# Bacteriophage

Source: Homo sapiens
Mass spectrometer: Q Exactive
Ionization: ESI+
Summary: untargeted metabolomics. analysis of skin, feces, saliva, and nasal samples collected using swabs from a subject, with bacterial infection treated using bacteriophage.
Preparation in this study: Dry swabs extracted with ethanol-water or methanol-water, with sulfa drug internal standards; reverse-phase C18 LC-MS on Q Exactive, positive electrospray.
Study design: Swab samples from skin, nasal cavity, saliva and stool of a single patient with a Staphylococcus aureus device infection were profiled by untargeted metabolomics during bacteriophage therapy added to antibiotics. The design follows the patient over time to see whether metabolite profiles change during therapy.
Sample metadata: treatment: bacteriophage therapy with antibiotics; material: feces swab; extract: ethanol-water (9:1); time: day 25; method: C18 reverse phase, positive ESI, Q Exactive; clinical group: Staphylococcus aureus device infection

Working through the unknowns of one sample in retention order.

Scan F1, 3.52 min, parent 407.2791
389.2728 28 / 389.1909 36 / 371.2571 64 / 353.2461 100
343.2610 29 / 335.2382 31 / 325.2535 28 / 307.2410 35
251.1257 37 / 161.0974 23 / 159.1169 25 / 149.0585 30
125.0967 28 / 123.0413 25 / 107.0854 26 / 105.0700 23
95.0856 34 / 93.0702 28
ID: Composition C24H39O5+; not identified further.

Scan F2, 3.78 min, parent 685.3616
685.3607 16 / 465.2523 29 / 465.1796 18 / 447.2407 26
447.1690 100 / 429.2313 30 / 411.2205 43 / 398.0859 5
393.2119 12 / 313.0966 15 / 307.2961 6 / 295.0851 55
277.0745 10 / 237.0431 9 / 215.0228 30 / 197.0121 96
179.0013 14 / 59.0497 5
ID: Tentative formulas, best first: C35H57O11S+, score 0.61. If right, neutral C35H56O11S, [M+H]+. Assuming C35H57O11S+: peaks explained: 465.2523 C22H41O8S+, 465.1796 C20H33O10S+, 447.2407 C22H39O7S+, 447.1690 C20H31O9S+, 429.2313 C22H37O6S+, 411.2205 C22H35O5S+, 393.2119 C18H33O9+, 313.0966 C11H21O8S+, 295.0851 C11H19O7S+, 277.0745 C11H17O6S+, 237.0431 C8H13O6S+, 215.0228 C5H11O7S+, 197.0121 C5H9O6S+, 179.0013 C5H7O5S+, 59.0497 C3H7O+.

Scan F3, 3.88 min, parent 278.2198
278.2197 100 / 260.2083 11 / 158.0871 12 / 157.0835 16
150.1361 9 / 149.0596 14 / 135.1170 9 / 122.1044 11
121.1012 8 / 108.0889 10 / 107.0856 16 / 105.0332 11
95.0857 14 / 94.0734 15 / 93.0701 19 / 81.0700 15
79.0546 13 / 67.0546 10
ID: Composition C18H29O2+; not identified further. What was isolated is the M+1 isotope of that ion.

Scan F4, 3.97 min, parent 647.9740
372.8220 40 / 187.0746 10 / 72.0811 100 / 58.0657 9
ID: By mass alone: 72.0811 C4H10N+, 58.0657 C3H8N+.

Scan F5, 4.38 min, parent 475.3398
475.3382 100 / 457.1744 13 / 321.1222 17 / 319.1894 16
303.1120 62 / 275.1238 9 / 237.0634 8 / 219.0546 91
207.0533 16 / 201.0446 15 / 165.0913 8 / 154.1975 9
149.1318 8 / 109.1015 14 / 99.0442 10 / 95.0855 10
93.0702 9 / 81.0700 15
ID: Ion formula probably C27H48NaO5+. Another ion of the same compound would help confirm this. Some main peaks are unassigned, so the spectrum may be mixed.

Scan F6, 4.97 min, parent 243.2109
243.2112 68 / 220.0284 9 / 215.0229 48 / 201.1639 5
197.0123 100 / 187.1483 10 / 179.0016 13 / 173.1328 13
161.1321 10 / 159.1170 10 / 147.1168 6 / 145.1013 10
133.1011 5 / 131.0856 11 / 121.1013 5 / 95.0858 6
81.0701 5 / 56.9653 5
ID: Ion formula probably C18H27+. Some main peaks are unassigned, so the spectrum may be mixed.

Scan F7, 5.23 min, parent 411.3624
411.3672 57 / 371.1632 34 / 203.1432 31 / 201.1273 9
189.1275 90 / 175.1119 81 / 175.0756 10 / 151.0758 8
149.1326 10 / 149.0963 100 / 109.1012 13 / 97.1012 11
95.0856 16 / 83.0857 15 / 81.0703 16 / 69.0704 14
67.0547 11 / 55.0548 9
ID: Tentative formulas, best first: C29H47O+, score 0.78. Assuming C29H47O+: assigned ions: 203.1432 C14H19O+, 201.1273 C14H17O+, 189.1275 C13H17O+, 175.1119 C12H15O+, 149.1326 C11H17+, 149.0963 C10H13O+, 109.1012 C8H13+, 97.1012 C7H13+, 95.0856 C7H11+, 83.0857 C6H11+, 81.0703 C6H9+, 69.0704 C5H9+, 67.0547 C5H7+, 55.0548 C4H7+.

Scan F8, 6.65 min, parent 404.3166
306.2798 9 (C20H36NO+ (C5H6O2 lost)) / 179.8033 6 / 166.0866 94 (C9H12NO2+) / 120.0809 100 (C8H10N+)
105.9899 7 / 57.0707 7 (C4H9+)
ID: [M+H]+ of C25H41NO3; probably Phe-C16:0, CCCCCCCCCCCCCCCC(=O)NC(Cc1ccccc1)C(=O)O or a near isomer. Likely class: Carboxylic acids and derivatives.
Ranked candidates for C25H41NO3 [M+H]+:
  Phe-C16:0, CCCCCCCCCCCCCCCC(=O)NC(Cc1ccccc1)C(=O)O, p=0.83
  not listed, p=0.17
